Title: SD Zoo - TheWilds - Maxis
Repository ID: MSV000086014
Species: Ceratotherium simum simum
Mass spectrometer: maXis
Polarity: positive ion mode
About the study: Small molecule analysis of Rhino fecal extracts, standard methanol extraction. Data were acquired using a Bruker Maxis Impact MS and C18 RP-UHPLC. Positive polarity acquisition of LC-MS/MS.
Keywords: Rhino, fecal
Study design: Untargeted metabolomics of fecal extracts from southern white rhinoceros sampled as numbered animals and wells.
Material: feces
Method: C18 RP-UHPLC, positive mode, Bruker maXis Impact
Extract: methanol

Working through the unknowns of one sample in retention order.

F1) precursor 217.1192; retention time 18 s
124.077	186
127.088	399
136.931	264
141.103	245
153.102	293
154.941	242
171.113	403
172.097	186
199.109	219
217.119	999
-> Ion C9H17N2O4+, likely [M+H]+ of C9H16N2O4; structure open.
Peak formulas, by exact mass: 124.077: C7H10NO+ loss of C2H7NO3; 127.088: C6H11N2O+ loss of C3H6O3; 141.103: C7H13N2O+ loss of C2H4O3; 171.113: C8H15N2O2+ loss of CH2O2; 172.097: C8H14NO3+ loss of CH3NO; 199.109: C9H15N2O3+ loss of H2O; 217.119: precursor

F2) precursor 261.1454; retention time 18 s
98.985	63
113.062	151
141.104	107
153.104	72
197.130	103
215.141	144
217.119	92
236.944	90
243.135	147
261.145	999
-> Best ion formula, uncertain: C11H21N2O5+.
Peak formulas, by exact mass: 153.104: C8H13N2O+; 197.130: C10H17N2O2+ loss of CH2O2 + H2O; 215.141: C10H19N2O3+ loss of CH2O2; 217.119: C9H17N2O4+ loss of C2H4O; 243.135: C11H19N2O4+ loss of H2O; 261.145: precursor

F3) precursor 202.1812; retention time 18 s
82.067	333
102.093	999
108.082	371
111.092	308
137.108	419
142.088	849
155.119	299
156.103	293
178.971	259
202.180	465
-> Best ion formula, uncertain: C11H24NO2+. Much of the strong signal is not assigned to this ion.

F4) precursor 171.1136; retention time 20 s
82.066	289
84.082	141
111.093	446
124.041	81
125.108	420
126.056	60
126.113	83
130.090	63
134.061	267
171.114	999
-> Ion C8H15N2O2+, likely [M+H]+ of C8H14N2O2; structure open.
Peak formulas, by exact mass: 82.066: C5H8N+ loss of C3H7NO2; 84.082: C5H10N+ loss of C3H5NO2; 111.093: C6H11N2+ loss of C2H4O2; 125.108: C7H13N2+ loss of CH2O2; 126.056: C6H8NO2+ loss of C2H7N; 171.114: precursor

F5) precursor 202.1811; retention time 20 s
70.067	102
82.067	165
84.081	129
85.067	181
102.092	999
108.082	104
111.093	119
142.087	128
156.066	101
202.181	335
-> Ion C11H24NO2+, likely [M+H]+ of C11H23NO2; structure open.
Structure candidates for C11H23NO2 [M+H]+, most likely first: 4-Hydroxy-1-(2-hydroxyethyl)-2,2,6,6-tetramethylpiperidine, CC1(C)CC(O)CC(C)(C)N1CCO 21%; other 79%
Peak formulas, by exact mass: 84.081: C5H10N+; 102.092: C5H12NO+; 108.082: C7H10N+ loss of C4H14O2; 202.181: precursor

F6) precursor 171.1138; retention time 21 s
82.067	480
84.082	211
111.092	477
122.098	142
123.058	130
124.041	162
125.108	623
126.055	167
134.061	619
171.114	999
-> Composition C8H15N2O2+; not identified further. A better scan would help confirm this.

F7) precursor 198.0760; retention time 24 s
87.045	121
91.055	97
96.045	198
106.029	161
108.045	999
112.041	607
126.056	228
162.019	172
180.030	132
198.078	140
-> Ion C9H12NO4+, likely [M+H]+ of C9H11NO4; structure open.
Peak formulas, by exact mass: 87.045: C4H7O2+; 91.055: C7H7+; 96.045: C5H6NO+; 106.029: C6H4NO+ loss of C3H8O3; 108.045: C6H6NO+ loss of C3H6O3; 126.056: C6H8NO2+ loss of C3H4O2; 198.078: precursor

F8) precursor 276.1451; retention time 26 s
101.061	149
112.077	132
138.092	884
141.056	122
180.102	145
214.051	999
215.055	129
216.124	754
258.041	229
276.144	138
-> Best ion formula, uncertain: C12H22NO6+.
Structure candidates for C12H21NO6 [M+H]+, most likely first: CC(=O)OC1C(C)OC(O)C(OC(C)=O)C1N(C)C 10%; other 90%
Peak formulas, by exact mass: 101.061: C5H9O2+; 112.077: C6H10NO+; 138.092: C8H12NO+; 141.056: C7H9O3+; 216.124: C10H18NO4+ loss of C2H4O2; 276.144: precursor

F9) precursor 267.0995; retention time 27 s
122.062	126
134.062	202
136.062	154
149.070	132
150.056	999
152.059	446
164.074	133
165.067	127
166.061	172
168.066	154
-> Best ion formula, uncertain: C12H15N2O5+. A better scan would help confirm this.
Peak formulas, by exact mass: 134.062: C8H8NO+; 136.062: C4H10NO4+; 150.056: C8H8NO2+; 152.059: C7H8N2O2+•; 165.067: C8H9N2O2+

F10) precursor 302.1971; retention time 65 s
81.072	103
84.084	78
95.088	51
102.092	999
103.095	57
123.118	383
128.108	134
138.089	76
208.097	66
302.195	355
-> [M+H]+ of C15H27NO5; best candidate, uncertain: CC1(C)CC(OC(=O)CCC(=O)O)CC(C)(C)N1CCO.
Structure candidates for C15H27NO5 [M+H]+, most likely first: CC1(C)CC(OC(=O)CCC(=O)O)CC(C)(C)N1CCO 62%; CC1(C)CC(O)CC(C)(C)N1CCOC(=O)CCC(=O)O 5%; CCON1C(C)(C)CC(OC(=O)CCC(=O)O)CC1(C)C 4%; CC(O)N1C(C)(C)CC(OC(=O)CCC(=O)O)CC1(C)C 3%; other 26%
Peak formulas, by exact mass: 102.092: C5H12NO+; 123.118: C9H15+; 128.108: C7H14NO+; 302.195: precursor

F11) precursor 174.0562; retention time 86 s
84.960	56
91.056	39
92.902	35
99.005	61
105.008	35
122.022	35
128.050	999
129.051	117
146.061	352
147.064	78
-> [M+H]+ of C10H7NO2; best candidate, uncertain: 2-quinolinecarboxylic acid, O=C(O)c1ccc2ccccc2n1.
Structure candidates for C10H7NO2 [M+H]+, most likely first: 2-quinolinecarboxylic acid, O=C(O)c1ccc2ccccc2n1 64%; other 36%
Peak formulas, by exact mass: 128.050: C9H6N+ loss of CH2O2; 146.061: C9H8NO+ loss of CO

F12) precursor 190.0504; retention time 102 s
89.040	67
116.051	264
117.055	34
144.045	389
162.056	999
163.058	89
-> [M+H]+ of C10H7NO3; a weak lead is Kynurenic acid, O=C(O)c1cc(=O)c2ccccc2[nH]1 or something close to it.
Structure candidates for C10H7NO3 [M+H]+, most likely first: Kynurenic acid, O=C(O)c1cc(=O)c2ccccc2[nH]1 46%; 8-hydroxy-2-quinolinecarboxylic acid, O=C(O)c1ccc2cccc(O)c2n1 5%; other 49%
Peak formulas, by exact mass: 89.040: C7H5+; 116.051: C8H6N+ loss of C2H2O3; 144.045: C9H6NO+ loss of CH2O2; 162.056: C9H8NO2+ loss of CO

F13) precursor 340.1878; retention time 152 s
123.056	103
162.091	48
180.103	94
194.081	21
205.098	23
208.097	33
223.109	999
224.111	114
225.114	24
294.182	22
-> Tentative formulas, best first: C16H26N3O5+ 0.67. If right, neutral C16H25N3O5, [M+H]+. Assuming C16H26N3O5+: peaks explained: 223.109 C11H15N2O3+, 180.103 C10H14NO2+, 123.056 C6H7N2O+. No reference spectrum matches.

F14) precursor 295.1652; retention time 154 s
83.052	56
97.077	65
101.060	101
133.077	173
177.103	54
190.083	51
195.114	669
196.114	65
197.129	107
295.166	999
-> Ion C13H24N2NaO4+, likely [M+Na]+ of C13H24N2O4; structure open. A better scan would help confirm this.
Peak formulas, by exact mass: 97.077: C5H9N2+; 101.060: C5H9O2+; 133.077: C8H9N2+; 177.103: C10H13N2O+; 195.114: C10H15N2O2+; 197.129: C8H18N2NaO2+ loss of C5H6O2; 295.166: precursor

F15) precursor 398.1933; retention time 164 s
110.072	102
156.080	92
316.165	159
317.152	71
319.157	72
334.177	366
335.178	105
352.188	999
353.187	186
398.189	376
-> Tentative formulas, best first: C18H28N3O7+ 0.67. If right, neutral C18H27N3O7, [M+H]+. Assuming C18H28N3O7+: fragment formulas: 352.188 C17H26N3O5+, 334.177 C17H24N3O4+, 317.152 C17H21N2O4+, 110.072 C5H8N3+. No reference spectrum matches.

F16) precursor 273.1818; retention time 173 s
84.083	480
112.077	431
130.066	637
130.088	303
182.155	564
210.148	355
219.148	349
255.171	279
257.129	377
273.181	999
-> Fragments with one fitting formula: 130.088 C6H12NO2+, 112.077 C6H10NO+. Formula: undetermined. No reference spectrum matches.

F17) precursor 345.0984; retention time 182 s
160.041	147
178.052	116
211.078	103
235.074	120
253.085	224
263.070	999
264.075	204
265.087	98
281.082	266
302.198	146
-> Best ion formula, uncertain: C18H17O7+.

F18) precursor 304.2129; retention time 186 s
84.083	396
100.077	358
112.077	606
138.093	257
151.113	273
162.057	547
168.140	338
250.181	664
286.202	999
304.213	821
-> Ion C15H30NO5+, likely [M+H]+ of C15H29NO5; structure open.
Structure candidates for C15H29NO5 [M+H]+, most likely first: O=C(O)CCCCCCCC(O)CNCCCCC(=O)O (in silico) 11%; other 89%
Peak formulas, by exact mass: 100.077: C5H10NO+; 112.077: C6H10NO+; 138.093: C8H12NO+; 151.113: C10H15O+; 168.140: C10H18NO+; 250.181: C15H24NO2+ loss of 3 H2O; 304.213: precursor

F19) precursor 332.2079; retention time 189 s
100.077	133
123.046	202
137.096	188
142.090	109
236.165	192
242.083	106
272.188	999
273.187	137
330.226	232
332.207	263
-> Ion C16H30NO6+, likely [M+H]+ of C16H29NO6; structure open. A better scan would help confirm this.
Peak formulas, by exact mass: 100.077: C5H10NO+; 236.165: C14H22NO2+ loss of C2H8O4; 272.188: C14H26NO4+ loss of C2H4O2; 332.207: precursor

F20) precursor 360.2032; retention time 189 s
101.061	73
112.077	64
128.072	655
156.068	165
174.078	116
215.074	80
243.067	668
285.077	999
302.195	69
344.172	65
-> Composition C17H30NO7+; not identified further. A better scan would help confirm this. Much of the strong signal is not assigned to this ion.

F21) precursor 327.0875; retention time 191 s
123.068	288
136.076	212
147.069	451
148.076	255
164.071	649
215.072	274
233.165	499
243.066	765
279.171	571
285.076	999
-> Ion C18H15O6+, likely [M+H]+ of C18H14O6; structure open. Much of the strong signal is not assigned to this ion.

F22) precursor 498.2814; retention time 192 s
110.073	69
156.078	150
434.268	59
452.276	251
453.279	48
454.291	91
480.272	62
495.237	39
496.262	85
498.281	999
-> Losses from the precursor: H2O to 480.272, CH2O2 + H2O to 434.268. Formula: undetermined. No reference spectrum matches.

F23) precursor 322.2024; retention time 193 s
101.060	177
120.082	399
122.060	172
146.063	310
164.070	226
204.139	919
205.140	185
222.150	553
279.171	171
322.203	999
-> Ion C18H28NO4+, likely [M+H]+ of C18H27NO4; structure open.
Peak formulas, by exact mass: 101.060: C5H9O2+; 120.082: C8H10N+; 122.060: C7H8NO+; 204.139: C13H18NO+; 222.150: C13H20NO2+; 322.203: precursor

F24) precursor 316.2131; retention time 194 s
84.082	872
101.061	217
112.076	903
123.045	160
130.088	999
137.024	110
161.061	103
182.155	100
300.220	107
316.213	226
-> Best ion formula, uncertain: C16H30NO5+.
Peak formulas, by exact mass: 84.082: C5H10N+; 101.061: C5H9O2+; 112.076: C6H10NO+; 130.088: C6H12NO2+; 137.024: C7H5O3+; 161.061: C10H9O2+; 182.155: C11H20NO+

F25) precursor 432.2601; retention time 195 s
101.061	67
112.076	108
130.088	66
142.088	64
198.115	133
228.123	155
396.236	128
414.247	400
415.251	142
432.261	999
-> Fragments with one fitting formula: 142.088 C7H12NO2+, 130.088 C6H12NO2+, 101.061 C5H9O2+. Formula: undetermined. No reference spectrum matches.

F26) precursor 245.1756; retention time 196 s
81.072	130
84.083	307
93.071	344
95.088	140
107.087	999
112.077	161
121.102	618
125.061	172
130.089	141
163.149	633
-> Formula: undetermined. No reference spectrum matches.

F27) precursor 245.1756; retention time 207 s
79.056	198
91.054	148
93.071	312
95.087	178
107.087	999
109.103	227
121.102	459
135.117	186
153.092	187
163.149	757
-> Ion C13H25O4+, likely [M+H]+ of C13H24O4; structure open.
Peak formulas, by exact mass: 91.054: C7H7+; 93.071: C7H9+; 95.087: C7H11+; 109.103: C8H13+; 121.102: C9H13+; 135.117: C10H15+; 163.149: C12H19+ loss of CH6O4

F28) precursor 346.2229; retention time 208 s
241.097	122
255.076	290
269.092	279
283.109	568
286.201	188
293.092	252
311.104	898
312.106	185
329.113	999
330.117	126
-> Best ion formula, uncertain: C17H32NO6+. A better scan would help confirm this. Much of the strong signal is not assigned to this ion.

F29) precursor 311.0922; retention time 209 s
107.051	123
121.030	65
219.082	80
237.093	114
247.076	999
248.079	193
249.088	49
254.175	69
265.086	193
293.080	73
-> Ion C18H15O5+, likely [M+H]+ of C18H14O5; structure open.
Peak formulas, by exact mass: 107.051: C7H7O+; 121.030: C7H5O2+; 219.082: C16H11O+ loss of C2H4O4; 237.093: C16H13O2+ loss of C2H2O3; 247.076: C17H11O2+ loss of CH2O2 + H2O

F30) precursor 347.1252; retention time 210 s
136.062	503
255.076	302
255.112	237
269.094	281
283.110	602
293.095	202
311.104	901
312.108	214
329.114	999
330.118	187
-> Best ion formula, uncertain: C17H19N2O6+.
Peak formulas, by exact mass: 136.062: C4H10NO4+; 255.076: C11H13NO6+•; 269.094: C15H13N2O3+ loss of C2H6O3; 283.110: C16H15N2O3+ loss of CH2O2 + H2O; 293.095: C17H13N2O3+ loss of 3 H2O; 311.104: C17H15N2O4+ loss of 2 H2O

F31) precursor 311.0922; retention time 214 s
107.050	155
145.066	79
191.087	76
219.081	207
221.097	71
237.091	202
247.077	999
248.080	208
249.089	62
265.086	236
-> Ion C18H15O5+, likely [M+H]+ of C18H14O5; structure open.
Peak formulas, by exact mass: 107.050: C7H7O+; 145.066: C10H9O+; 191.087: C15H11+; 221.097: C16H13O+ loss of C2H2O4; 247.077: C17H11O2+ loss of CH2O2 + H2O

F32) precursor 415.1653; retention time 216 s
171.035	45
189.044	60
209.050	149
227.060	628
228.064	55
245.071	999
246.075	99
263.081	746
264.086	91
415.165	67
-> Tentative formulas, best first: C17H27N4O6S+ 0.10. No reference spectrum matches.

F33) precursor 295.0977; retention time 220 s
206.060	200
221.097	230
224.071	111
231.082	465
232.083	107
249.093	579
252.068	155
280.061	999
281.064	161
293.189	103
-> Best ion formula, uncertain: C18H15O4+. A better scan would help confirm this. Much of the strong signal is not assigned to this ion.

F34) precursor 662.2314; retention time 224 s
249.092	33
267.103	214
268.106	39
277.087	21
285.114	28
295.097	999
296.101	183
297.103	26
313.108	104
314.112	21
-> Tentative formulas, best first: C28H40NO17+ 0.77. If right, neutral C28H36O17, [M+NH4]+. Assuming C28H40NO17+: assigned ions: 313.108 C18H17O5+, 295.097 C18H15O4+, 267.103 C17H15O3+. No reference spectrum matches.
